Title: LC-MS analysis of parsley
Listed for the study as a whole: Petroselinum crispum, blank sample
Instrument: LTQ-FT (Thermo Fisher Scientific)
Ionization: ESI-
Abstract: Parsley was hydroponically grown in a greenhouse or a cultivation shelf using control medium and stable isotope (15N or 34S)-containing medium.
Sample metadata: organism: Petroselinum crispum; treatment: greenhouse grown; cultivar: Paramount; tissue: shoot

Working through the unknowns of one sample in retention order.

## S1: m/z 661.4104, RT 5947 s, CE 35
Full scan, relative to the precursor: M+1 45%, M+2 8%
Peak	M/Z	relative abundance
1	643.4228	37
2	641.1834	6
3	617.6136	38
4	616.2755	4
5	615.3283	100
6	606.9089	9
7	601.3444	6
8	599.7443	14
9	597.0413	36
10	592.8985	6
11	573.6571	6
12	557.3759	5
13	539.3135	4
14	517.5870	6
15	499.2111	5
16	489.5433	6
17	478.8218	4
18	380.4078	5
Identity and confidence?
Best ion formula, uncertain: C41H57O7-. This scan alone may not settle the call. Some main peaks are unassigned, so the spectrum may be mixed.

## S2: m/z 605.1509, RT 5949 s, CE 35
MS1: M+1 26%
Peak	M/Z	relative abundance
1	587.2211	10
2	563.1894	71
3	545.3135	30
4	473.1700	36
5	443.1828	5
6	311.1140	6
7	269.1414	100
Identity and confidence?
Best ion formula, uncertain: C28H29O15-. This scan alone may not settle the call. Some main peaks are unassigned, so the spectrum may be mixed.

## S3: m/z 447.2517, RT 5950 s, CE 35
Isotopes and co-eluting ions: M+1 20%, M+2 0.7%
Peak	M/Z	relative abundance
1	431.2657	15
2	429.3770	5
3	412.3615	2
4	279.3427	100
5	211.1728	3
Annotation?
Ion formula C22H40O7P-; adduct and structure open. This scan alone may not settle the call. Some main peaks are unassigned, so the spectrum may be mixed.
